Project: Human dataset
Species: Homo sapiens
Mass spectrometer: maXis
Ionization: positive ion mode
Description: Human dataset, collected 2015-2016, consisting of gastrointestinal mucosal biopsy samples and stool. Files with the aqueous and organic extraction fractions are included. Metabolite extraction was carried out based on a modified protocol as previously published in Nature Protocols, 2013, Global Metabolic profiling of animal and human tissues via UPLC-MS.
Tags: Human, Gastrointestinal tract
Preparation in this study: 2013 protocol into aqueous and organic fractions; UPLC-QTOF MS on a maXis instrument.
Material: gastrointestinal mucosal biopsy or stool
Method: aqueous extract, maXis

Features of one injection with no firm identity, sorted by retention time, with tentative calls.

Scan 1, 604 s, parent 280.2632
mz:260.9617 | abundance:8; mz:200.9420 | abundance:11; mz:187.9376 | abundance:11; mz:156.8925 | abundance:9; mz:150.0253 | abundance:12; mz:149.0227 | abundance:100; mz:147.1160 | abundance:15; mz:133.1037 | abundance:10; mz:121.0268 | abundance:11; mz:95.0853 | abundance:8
Ion formula probably C18H34NO+. Much of the strong signal is not assigned to this ion.

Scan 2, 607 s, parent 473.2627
mz:473.2621 | abundance:100 | assignment:precursor; mz:471.2363 | abundance:10; mz:455.2527 | abundance:9 | assignment:C22H41NaO6P+ loss of H2O; mz:379.2780 | abundance:9 | assignment:C21H40NaO4+ loss of CH3O3P; mz:340.2903 | abundance:12; mz:339.2878 | abundance:41; mz:247.2399 | abundance:8; mz:209.0178 | abundance:32 | assignment:C4H11NaO6P+; mz:176.9914 | abundance:8 | assignment:C3H7NaO5P+; mz:134.9812 | abundance:27 | assignment:CH5NaO4P+
Tentatively CCCCCCCCC=CCCCCCCCC(=O)OCC(O)COP(=O)(O)OC or a related isomer (C22H43O7P, [M+Na]+).
Ranked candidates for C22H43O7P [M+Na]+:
CCCCCCCCC=CCCCCCCCC(=O)OCC(O)COP(=O)(O)OC: 23%
(2-methoxy-3-phosphonooxypropyl) (Z)-octadec-9-enoate, CCCCCCCCC=CCCCCCCCC(=O)OCC(COP(=O)(O)O)OC: 20%
CCCCCCCCC=CCCCCCCCC(=O)OCC(O)COCP(=O)(O)O: 18%
not listed: 39%

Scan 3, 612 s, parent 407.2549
mz:334.1664 | abundance:9; mz:325.2737 | abundance:9 | assignment:C20H37O3+ loss of H3O3P; mz:248.9955 | abundance:9; mz:225.0412 | abundance:14; mz:172.8916 | abundance:10; mz:170.0282 | abundance:15; mz:169.0263 | abundance:87 | assignment:C4H10O5P+; mz:154.9389 | abundance:9; mz:142.0033 | abundance:9; mz:112.9994 | abundance:100 | assignment:CH6O4P+
Ion formula probably C20H40O6P+. Another ion of the same compound would help confirm this.

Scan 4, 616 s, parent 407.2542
mz:405.2973 | abundance:9; mz:339.2216 | abundance:6; mz:281.1436 | abundance:7; mz:275.0741 | abundance:7; mz:228.9356 | abundance:8; mz:170.0266 | abundance:7; mz:169.0253 | abundance:69 | assignment:C4H10O5P+; mz:112.9993 | abundance:100 | assignment:CH6O4P+; mz:97.9692 | abundance:11; mz:94.9909 | abundance:7
Ion formula probably C20H40O6P+. Another ion of the same compound would help confirm this.

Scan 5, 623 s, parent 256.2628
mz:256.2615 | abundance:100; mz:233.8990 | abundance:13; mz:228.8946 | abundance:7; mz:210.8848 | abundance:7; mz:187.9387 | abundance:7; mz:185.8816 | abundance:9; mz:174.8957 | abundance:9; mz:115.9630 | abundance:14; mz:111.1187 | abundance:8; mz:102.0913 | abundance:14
Ion formula probably C16H34NO+.

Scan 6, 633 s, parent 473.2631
mz:473.2633 | abundance:100 | assignment:precursor; mz:379.2791 | abundance:48 | assignment:C21H40NaO4+ loss of CH3O3P; mz:361.2697 | abundance:21 | assignment:C21H38NaO3+; mz:341.3021 | abundance:63 | assignment:C21H41O3+; mz:339.2894 | abundance:80 | assignment:C21H39O3+; mz:209.0194 | abundance:60; mz:169.0242 | abundance:28; mz:163.1481 | abundance:24 | assignment:C12H19+; mz:134.9810 | abundance:87 | assignment:CH5NaO4P+; mz:121.1034 | abundance:24
Tentatively CCCCCCCCC=CCCCCCCCC(=O)OCC(O)COP(=O)(O)OC or a related isomer (C22H43O7P, [M+Na]+). Likely class: Glycerophospholipids.
Ranked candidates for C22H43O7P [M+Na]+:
CCCCCCCCC=CCCCCCCCC(=O)OCC(O)COP(=O)(O)OC: 40%
CCCCCCCCC=CCCCCCCCC(=O)OC(CO)COP(=O)(O)OC: 4%
not listed: 56%

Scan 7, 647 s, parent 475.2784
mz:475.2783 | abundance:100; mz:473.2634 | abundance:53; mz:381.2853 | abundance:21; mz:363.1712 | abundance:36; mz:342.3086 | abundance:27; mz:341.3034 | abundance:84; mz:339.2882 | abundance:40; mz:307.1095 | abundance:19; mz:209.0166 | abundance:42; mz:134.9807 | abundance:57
Ion formula probably C22H45NaO7P+.

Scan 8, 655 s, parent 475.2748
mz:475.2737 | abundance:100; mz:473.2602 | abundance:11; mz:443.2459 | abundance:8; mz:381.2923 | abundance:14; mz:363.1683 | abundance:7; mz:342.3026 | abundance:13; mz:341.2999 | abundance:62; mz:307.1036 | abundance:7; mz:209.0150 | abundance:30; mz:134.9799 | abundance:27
Ion formula C22H45NaO7P+; adduct and structure open. A better scan would help confirm this.

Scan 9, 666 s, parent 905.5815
mz:436.2915 | abundance:20; mz:435.2810 | abundance:24; mz:342.3081 | abundance:15; mz:341.3041 | abundance:87 | assignment:C21H41O3+; mz:340.3037 | abundance:8; mz:339.2834 | abundance:29; mz:187.0370 | abundance:14; mz:170.0286 | abundance:11; mz:169.0250 | abundance:100 | assignment:C4H10O5P+; mz:129.0983 | abundance:9
Ion formula probably C44H91O14P2+. A better scan would help confirm this.
Ranked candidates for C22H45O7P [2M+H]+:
CCCCCCCCCCCCCCCCCC(=O)OCC(O)COP(=O)(O)OC: 30%
not listed: 70%

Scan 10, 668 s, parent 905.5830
mz:475.2760 | abundance:15; mz:436.2842 | abundance:10; mz:435.2843 | abundance:27; mz:342.3055 | abundance:34; mz:341.3045 | abundance:100 | assignment:C21H41O3+; mz:339.2881 | abundance:23 | assignment:C21H39O3+; mz:277.1421 | abundance:9 | assignment:C16H21O4+; mz:187.0355 | abundance:28 | assignment:C4H12O6P+; mz:169.0254 | abundance:82 | assignment:C4H10O5P+; mz:112.9993 | abundance:12 | assignment:CH6O4P+
C44H91O14P2+; most likely C22H45O7P as [2M+H]+. No structure assigned. Another ion of the same compound would help confirm this.

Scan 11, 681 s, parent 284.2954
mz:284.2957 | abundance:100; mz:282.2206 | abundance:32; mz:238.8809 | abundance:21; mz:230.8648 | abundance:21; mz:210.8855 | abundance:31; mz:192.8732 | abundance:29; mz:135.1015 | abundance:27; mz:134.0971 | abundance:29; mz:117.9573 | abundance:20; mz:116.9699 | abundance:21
Ion formula probably C18H38NO+. A better scan would help confirm this. Much of the strong signal is not assigned to this ion.

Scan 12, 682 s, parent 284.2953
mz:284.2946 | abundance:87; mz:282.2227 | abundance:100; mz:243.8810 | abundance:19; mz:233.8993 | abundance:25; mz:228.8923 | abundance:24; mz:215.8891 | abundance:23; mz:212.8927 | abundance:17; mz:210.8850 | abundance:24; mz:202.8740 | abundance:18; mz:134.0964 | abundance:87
Ion formula probably C18H38NO+. A better scan would help confirm this. Much of the strong signal is not assigned to this ion.

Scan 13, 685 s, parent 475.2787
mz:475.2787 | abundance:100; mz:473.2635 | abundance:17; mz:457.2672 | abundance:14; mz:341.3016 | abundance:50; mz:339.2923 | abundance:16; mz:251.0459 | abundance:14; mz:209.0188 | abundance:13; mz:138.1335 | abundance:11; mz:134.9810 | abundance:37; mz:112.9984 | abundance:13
Likely CCCCCCCCCCCCCCCCCC(=O)OCC(O)COP(=O)(O)OC or a close isomer (C22H45O7P, [M+Na]+).

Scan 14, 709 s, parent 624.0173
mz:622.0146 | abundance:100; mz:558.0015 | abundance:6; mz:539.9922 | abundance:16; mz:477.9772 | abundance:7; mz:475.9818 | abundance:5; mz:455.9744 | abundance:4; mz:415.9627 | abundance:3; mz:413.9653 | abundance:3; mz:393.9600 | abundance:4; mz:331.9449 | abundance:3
Likely inorganic or metal-containing ion.

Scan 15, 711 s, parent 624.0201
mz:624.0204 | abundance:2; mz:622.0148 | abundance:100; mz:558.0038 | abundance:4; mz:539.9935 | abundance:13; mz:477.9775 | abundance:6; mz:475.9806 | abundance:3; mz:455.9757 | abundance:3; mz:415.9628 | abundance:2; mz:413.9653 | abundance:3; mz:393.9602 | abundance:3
Likely inorganic or metal-containing ion.

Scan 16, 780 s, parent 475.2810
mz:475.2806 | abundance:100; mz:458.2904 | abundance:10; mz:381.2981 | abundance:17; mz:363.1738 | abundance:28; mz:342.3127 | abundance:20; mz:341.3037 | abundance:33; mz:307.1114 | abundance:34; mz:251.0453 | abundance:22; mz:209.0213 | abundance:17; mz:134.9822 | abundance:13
Ion formula probably C22H45NaO7P+. A better scan would help confirm this.

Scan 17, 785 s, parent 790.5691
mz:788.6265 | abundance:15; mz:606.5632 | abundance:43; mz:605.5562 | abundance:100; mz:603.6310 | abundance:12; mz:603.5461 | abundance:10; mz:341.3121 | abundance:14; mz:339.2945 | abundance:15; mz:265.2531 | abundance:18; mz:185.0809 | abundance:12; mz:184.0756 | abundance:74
Ion formula probably C46H81NO7P+. A better scan would help confirm this.

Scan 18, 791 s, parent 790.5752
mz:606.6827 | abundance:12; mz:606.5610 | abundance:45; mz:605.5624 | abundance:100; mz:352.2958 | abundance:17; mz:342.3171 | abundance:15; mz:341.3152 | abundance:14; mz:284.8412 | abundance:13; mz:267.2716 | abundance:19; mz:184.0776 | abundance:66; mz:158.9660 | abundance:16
Ion formula probably C46H81NO7P+. A better scan would help confirm this.

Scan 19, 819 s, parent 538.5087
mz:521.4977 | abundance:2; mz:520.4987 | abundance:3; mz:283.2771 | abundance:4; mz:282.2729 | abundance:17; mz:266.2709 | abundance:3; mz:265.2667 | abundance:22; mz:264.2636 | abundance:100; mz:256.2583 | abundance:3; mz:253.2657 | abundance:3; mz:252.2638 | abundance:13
Ion formula probably C34H66NO3+. What was isolated is the M+2 isotope of that ion.

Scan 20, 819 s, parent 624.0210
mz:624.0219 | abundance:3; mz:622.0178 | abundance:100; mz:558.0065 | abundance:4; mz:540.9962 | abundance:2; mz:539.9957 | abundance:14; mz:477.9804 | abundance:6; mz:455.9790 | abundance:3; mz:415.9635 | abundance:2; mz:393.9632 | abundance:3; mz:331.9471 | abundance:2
Likely inorganic or metal-containing ion.

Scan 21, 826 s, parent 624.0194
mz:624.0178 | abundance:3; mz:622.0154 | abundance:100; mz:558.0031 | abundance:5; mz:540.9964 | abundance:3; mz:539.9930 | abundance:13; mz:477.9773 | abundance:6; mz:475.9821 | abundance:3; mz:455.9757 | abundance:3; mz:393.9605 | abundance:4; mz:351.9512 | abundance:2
Likely inorganic or metal-containing ion.

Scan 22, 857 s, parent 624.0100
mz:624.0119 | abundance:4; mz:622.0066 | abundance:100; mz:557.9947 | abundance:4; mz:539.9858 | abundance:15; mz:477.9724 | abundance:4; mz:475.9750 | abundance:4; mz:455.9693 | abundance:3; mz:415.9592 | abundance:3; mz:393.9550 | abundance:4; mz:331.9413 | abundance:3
Likely inorganic or metal-containing ion.

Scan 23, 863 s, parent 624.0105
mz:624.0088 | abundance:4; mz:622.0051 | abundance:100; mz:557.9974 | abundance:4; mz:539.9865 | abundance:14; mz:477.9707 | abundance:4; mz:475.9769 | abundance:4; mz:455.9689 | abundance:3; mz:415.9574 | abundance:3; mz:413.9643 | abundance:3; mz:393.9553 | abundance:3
Likely inorganic or metal-containing ion.

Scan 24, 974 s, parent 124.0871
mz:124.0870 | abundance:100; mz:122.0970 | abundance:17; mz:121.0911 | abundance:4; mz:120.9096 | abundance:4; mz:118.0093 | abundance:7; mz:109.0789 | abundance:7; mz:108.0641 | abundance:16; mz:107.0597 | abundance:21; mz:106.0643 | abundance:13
C6H10N3+; most likely C6H9N3 as [M+H]+. No structure assigned.

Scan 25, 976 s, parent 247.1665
mz:189.1131 | abundance:3; mz:166.1153 | abundance:3; mz:165.1124 | abundance:10 | assignment:C8H13N4+ loss of C4H6N2; mz:149.0897 | abundance:5; mz:148.0865 | abundance:36 | assignment:C8H10N3+ loss of C4H9N3; mz:129.8627 | abundance:1; mz:125.0887 | abundance:7; mz:124.0870 | abundance:100 | assignment:C6H10N3+; mz:108.0630 | abundance:1; mz:107.0599 | abundance:11 | assignment:C6H7N2+
Ion formula probably C12H19N6+.

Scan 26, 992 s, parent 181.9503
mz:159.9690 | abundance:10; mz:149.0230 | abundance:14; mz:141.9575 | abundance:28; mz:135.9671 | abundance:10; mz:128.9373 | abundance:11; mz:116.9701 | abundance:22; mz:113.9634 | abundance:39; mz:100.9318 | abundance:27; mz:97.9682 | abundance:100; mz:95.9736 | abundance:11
Likely inorganic or metal-containing ion.

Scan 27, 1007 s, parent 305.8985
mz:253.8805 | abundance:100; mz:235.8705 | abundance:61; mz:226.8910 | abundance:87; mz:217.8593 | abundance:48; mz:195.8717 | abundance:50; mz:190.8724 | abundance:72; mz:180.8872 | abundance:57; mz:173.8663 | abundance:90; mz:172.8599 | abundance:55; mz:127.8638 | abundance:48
Likely inorganic or metal-containing ion.
